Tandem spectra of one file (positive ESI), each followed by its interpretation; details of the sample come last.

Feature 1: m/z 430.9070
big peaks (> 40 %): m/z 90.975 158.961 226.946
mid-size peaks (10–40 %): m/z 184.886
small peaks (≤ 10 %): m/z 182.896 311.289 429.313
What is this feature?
Likely inorganic or metal-containing ion. (p = 0.80). tR 9.9 min.

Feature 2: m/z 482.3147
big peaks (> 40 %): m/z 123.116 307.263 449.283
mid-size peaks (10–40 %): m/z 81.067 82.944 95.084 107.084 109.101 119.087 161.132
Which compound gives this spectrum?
Small ions: 161.132 C12H17+, 123.116 C9H15+, 109.101 C8H13+. tR 7.9 min.

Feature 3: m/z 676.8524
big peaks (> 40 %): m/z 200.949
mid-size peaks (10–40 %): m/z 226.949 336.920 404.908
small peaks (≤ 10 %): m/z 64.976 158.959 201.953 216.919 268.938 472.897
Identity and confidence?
Likely inorganic or metal-containing ion. (p = 0.80). tR 10.0 min.

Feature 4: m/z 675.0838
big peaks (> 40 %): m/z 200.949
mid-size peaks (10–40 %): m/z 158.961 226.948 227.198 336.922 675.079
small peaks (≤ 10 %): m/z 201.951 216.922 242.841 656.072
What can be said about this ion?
Likely inorganic or metal-containing ion. (p = 0.80). tR 9.3 min.

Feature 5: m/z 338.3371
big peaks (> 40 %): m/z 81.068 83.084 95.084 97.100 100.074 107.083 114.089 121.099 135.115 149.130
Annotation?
No annotation. tR 9.2 min.

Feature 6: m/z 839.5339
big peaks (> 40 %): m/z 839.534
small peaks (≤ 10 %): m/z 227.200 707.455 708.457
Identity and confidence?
Tentatively CCCCCCCCCCCC(=O)OCCOCCOCCOCCOCCOCCOCCOCCOCCOCCOCCOCCOCCOCCO or a related isomer (C40H80O16, [M+Na]+). (p = 0.54). tR 6.9 min.
Peak formulas, by exact mass: 227.200: C14H27O2+ | 707.455: C34H68NaO13+ | 839.534: C40H80NaO16+ (precursor)

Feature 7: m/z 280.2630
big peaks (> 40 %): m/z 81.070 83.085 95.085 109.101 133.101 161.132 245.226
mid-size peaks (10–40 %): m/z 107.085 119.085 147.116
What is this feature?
A weak lead: FA 18:2 amide, C18H33NO, [M+H]+. (p = 0.56). tR 7.5 min.
Peak formulas, by exact mass: 81.070: C6H9+ | 83.085: C6H11+ | 95.085: C7H11+ | 107.085: C8H11+ | 109.101: C8H13+ | 119.085: C9H11+ | 133.101: C10H13+ | 147.116: C11H15+ | 245.226: C18H29+

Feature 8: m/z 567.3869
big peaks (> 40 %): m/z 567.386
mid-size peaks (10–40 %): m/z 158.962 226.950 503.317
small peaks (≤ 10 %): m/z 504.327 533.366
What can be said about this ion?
Tentative composition C30H56NaO8+. A better scan would help confirm this. tR 8.1 min.

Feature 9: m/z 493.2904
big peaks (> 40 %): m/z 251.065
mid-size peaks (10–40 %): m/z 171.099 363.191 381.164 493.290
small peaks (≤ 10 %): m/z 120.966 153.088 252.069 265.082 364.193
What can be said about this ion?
Likely formula C22H47O8P ([M+Na]+, ion C22H47NaO8P+). (p = 0.82). tR 7.0 min.
Peak formulas, by exact mass: 171.099: C7H16NaO3+ | 251.065: C7H17NaO6P+ | 381.164: C14H31NaO8P+ | 493.290: C22H47NaO8P+ (precursor)

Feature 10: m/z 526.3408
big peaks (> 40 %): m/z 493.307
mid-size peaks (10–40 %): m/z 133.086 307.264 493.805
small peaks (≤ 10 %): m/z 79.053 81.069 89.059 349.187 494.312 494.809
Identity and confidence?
Small ions: 89.059 C4H9O2+, 81.069 C6H9+, 79.053 C6H7+. tR 7.9 min.

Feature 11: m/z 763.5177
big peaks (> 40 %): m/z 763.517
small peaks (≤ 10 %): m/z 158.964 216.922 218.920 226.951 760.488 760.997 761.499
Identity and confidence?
Tentative composition C38H76NaO13+. A better scan would help confirm this. tR 8.2 min.

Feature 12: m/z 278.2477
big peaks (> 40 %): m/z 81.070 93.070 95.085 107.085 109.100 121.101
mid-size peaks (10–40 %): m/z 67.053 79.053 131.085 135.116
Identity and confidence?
Probably FA 18:3 amide, C18H31NO, as [M+H]+. (p = 0.72). tR 7.1 min.
Peak formulas, by exact mass: 79.053: C6H7+ | 81.070: C6H9+ | 93.070: C7H9+ | 95.085: C7H11+ | 107.085: C8H11+ | 109.100: C8H13+ | 121.101: C9H13+ | 131.085: C10H11+ | 135.116: C10H15+

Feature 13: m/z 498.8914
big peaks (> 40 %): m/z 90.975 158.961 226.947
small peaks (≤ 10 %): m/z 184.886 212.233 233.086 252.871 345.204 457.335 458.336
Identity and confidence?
Likely inorganic or metal-containing ion. (p = 0.80). tR 9.7 min.

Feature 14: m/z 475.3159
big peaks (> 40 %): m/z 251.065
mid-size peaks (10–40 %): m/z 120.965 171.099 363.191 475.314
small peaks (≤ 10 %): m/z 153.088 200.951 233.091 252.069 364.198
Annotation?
Likely formula C23H49O6P ([M+Na]+, ion C23H49NaO6P+). Likely class: Organic phosphoric acids and derivatives. (p = 0.79). tR 8.5 min.
Peak formulas, by exact mass: 153.088: C7H14NaO2+ | 171.099: C7H16NaO3+ | 251.065: C7H17NaO6P+ | 363.191: C15H33NaO6P+ | 475.314: C23H49NaO6P+ (precursor)

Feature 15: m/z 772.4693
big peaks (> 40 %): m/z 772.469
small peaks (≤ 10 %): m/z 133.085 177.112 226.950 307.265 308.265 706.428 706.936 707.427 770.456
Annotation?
No annotation. tR 7.5 min.

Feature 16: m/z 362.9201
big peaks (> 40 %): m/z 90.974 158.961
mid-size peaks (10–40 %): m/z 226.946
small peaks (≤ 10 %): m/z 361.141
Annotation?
Likely inorganic or metal-containing ion. (p = 0.80). tR 10.2 min.

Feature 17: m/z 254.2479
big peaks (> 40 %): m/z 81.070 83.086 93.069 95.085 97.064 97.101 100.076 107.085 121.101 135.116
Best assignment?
Likely formula C16H31NO ([M+H]+, ion C16H32NO+). Likely class: Fatty Acyls. (p = 0.82). tR 7.2 min.
Peak formulas, by exact mass: 81.070: C6H9+ | 83.086: C6H11+ | 93.069: C7H9+ | 95.085: C7H11+ | 97.064: C6H9O+ | 97.101: C7H13+ | 100.076: C5H10NO+ | 107.085: C8H11+ | 121.101: C9H13+ | 135.116: C10H15+

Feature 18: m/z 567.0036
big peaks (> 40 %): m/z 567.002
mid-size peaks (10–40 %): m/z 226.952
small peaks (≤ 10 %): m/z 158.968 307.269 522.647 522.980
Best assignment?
Likely inorganic or metal-containing ion. (p = 0.65). tR 7.5 min.

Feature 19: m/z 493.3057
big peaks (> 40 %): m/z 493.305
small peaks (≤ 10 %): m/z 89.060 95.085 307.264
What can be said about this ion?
Tentative composition C30H41N2O4+. A better scan would help confirm this. tR 7.9 min.

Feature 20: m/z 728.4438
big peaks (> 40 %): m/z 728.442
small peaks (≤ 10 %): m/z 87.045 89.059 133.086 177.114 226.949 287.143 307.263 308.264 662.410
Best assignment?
Small ions: 133.086 C6H13O3+, 89.059 C4H9O2+. Commonly read as 133.086 (polyethylene glycol unit), 89.059 (polyethylene glycol unit), though other structures fit. tR 7.5 min.

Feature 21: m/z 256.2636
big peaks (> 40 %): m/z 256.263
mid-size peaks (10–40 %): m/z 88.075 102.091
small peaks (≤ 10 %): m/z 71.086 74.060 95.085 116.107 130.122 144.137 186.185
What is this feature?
Likely amylamine-C11:0, CCCCCCCCCCC(=O)NCCCCC or a close isomer (C16H33NO, [M+H]+). Likely class: Fatty Acyls. (p = 0.72). tR 7.8 min.
Peak formulas, by exact mass: 71.086: C5H11+ | 74.060: C3H8NO+ | 88.075: C4H10NO+ | 95.085: C7H11+ | 102.091: C5H12NO+ | 116.107: C6H14NO+ | 130.122: C7H16NO+ | 144.137: C8H18NO+ | 186.185: C11H24NO+ | 256.263: C16H34NO+ (precursor)

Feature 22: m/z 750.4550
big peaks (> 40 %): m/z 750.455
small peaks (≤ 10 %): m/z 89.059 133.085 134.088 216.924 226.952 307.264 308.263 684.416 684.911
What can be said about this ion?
Small ions: 89.059 C4H9O2+. tR 7.6 min.

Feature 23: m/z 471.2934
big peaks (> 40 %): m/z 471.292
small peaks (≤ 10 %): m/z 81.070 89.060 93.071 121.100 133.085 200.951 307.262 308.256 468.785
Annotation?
Tentative composition C25H43O8+. A better scan would help confirm this. (p = 0.69). tR 7.9 min.
Peak formulas, by exact mass: 81.070: C6H9+ | 89.060: C4H9O2+ | 121.100: C9H13+ | 133.085: C6H13O3+ | 307.262: C20H35O2+ | 471.292: C25H43O8+ (precursor)

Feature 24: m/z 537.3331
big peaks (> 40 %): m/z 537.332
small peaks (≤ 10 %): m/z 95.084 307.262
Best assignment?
Tentative composition C32H45N2O5+. (p = 0.54). tR 7.9 min.
Peak formulas, by exact mass: 307.262: C20H35O2+ | 537.332: C32H45N2O5+ (precursor)

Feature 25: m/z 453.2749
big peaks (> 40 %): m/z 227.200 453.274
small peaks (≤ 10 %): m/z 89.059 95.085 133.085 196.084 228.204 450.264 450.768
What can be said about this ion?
Tentatively Repaglinide, CCOc1cc(CC(=O)NC(CC(C)C)c2ccccc2N2CCCCC2)ccc1C(=O)O (C27H36N2O4, [M+H]+). A better scan would help confirm this. (p = 0.56). tR 6.9 min.
Peak formulas, by exact mass: 227.200: C14H27O2+ | 453.274: C27H37N2O4+ (precursor)
Chance of each structure for C27H36N2O4 [M+H]+: Repaglinide, CCOc1cc(CC(=O)NC(CC(C)C)c2ccccc2N2CCCCC2)ccc1C(=O)O (0.56) | other (0.44)

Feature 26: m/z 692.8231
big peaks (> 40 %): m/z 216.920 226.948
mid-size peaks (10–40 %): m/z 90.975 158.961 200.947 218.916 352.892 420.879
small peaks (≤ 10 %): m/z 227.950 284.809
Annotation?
Likely inorganic or metal-containing ion. (p = 0.80). tR 9.9 min.

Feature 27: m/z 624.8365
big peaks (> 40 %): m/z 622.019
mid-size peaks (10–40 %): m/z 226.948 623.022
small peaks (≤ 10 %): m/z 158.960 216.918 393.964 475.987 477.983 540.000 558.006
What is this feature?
Likely inorganic or metal-containing ion. (p = 0.80). tR 10.3 min.

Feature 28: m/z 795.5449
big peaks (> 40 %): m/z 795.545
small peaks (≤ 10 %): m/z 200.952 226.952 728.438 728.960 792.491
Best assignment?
Tentative composition C39H80NaO14+. Another ion of the same compound would help confirm this. tR 7.7 min.

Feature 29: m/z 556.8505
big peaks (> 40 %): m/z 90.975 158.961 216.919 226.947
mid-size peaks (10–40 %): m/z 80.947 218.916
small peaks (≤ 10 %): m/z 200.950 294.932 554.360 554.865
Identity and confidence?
Likely inorganic or metal-containing ion. (p = 0.80). tR 10.3 min.

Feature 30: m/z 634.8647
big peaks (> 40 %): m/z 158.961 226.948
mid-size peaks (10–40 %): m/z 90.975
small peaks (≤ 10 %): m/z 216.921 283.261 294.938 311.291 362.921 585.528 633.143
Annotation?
Likely inorganic or metal-containing ion. (p = 0.80). tR 10.3 min.

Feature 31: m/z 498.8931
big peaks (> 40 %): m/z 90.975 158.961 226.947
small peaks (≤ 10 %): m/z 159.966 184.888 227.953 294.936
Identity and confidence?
Likely inorganic or metal-containing ion. (p = 0.80). tR 10.2 min.

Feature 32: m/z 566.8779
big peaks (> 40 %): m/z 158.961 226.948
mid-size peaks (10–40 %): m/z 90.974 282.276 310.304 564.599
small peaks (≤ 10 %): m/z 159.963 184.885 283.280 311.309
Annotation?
Likely inorganic or metal-containing ion. (p = 0.80). tR 10.0 min.

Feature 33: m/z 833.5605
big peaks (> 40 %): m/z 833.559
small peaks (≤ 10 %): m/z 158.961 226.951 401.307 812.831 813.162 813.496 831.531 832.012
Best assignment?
Tentative composition C42H82NaO14+. Another ion of the same compound would help confirm this. tR 8.3 min.

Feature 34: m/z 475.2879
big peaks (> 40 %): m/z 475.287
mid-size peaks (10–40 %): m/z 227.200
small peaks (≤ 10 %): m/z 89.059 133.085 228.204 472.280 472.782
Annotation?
Small ions: 89.059 C4H9O2+. Candidate ion formulas, none certain: C28H43O4S+, score 0.52. The first would be C28H42O4S as [M+H]+. tR 6.9 min.

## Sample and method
Source given for the study: Marine Sediment
Acquired on: impact
Study design: Marine reef sediment samples were extracted with methanol and profiled by untargeted LC-MS/MS for a molecular networking survey. No experimental treatment groups are defined; samples are environmental sediments with solvent blanks and standard mixes.
Sample: material: marine reef sediment; extract: 50% methanol; method: C18 RP-UHPLC, positive mode, Bruker maXis Impact
Title: SEED Sediment Samples Dec 2018
Accession: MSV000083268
